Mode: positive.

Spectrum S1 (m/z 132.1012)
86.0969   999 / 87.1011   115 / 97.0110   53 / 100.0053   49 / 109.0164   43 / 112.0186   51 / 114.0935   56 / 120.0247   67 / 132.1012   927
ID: Tentatively Leucine, CC(C)CC(N)C(=O)O or a related isomer (C6H13NO2, [M+H]+). This scan alone may not settle the call. Elutes at 12.1 min.
Assigned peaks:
  m/z 132.1012 C6H14NO2+ (precursor)
  m/z 86.0969 C5H12N+ loss of CH2O2
Chance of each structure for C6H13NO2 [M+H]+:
  0.56 Leucine, CC(C)CC(N)C(=O)O
  0.08 Isoleucine, CCC(C)C(N)C(=O)O
  0.36 none of these

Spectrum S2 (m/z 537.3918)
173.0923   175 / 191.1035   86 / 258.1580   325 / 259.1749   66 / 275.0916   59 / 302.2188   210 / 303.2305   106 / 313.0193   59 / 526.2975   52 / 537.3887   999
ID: Ion formula probably C33H54NaO4+. Another ion of the same compound would help confirm this. Elutes at 12.0 min.
Assigned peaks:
  m/z 537.3887 C33H54NaO4+ (precursor)
  m/z 191.1035 C10H16NaO2+
  m/z 173.0923 C10H14NaO+

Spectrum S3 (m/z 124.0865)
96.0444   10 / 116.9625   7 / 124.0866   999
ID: Ion formula probably C6H10N3+. This scan alone may not settle the call. Elutes at 11.9 min.

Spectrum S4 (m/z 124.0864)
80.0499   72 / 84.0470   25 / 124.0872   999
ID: Likely formula C6H9N3 ([M+H]+, ion C6H10N3+). This scan alone may not settle the call. Elutes at 12.1 min.
Assigned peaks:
  m/z 124.0872 C6H10N3+ (precursor)
  m/z 80.0499 C5H6N+ loss of CH4N2
Chance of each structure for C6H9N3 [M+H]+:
  0.47 2,5-dimethylpyrimidin-4-amine, Cc1ncc(C)c(N)n1
  0.53 none of these

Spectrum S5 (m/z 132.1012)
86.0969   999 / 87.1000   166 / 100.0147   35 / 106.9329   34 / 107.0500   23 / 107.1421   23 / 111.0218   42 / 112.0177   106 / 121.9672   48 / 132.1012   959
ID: Likely formula C6H13NO2 ([M+H]+, ion C6H14NO2+). Likely class: Carboxylic acids and derivatives. This scan alone may not settle the call. Elutes at 12.0 min.
Assigned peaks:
  m/z 132.1012 C6H14NO2+ (precursor)
  m/z 86.0969 C5H12N+ loss of CH2O2
Chance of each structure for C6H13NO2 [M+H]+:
  0.45 Leucine, CC(C)CC(N)C(=O)O
  0.09 Isoleucine, CCC(C)C(N)C(=O)O
  0.46 none of these

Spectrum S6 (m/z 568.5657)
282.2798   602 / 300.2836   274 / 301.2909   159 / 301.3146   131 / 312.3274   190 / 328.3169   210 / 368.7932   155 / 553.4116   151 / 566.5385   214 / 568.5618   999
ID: Ion formula probably C36H74NO3+. This scan alone may not settle the call. Elutes at 12.0 min.

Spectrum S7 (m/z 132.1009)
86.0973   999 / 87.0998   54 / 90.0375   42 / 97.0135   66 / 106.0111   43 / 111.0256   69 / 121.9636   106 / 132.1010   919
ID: Tentatively Leucine, CC(C)CC(N)C(=O)O or a related isomer (C6H13NO2, [M+H]+). This scan alone may not settle the call. Elutes at 12.1 min.
Assigned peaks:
  m/z 132.1010 C6H14NO2+ (precursor)
  m/z 86.0973 C5H12N+ loss of CH2O2
Chance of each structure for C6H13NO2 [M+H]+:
  0.59 Leucine, CC(C)CC(N)C(=O)O
  0.05 Isoleucine, CCC(C)C(N)C(=O)O
  0.36 none of these

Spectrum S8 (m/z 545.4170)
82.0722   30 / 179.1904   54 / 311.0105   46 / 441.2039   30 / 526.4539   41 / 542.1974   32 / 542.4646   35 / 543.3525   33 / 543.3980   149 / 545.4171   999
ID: Unknown. Elutes at 12.1 min.

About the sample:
Source: Mus musculus
MS platform: maXis
Preparation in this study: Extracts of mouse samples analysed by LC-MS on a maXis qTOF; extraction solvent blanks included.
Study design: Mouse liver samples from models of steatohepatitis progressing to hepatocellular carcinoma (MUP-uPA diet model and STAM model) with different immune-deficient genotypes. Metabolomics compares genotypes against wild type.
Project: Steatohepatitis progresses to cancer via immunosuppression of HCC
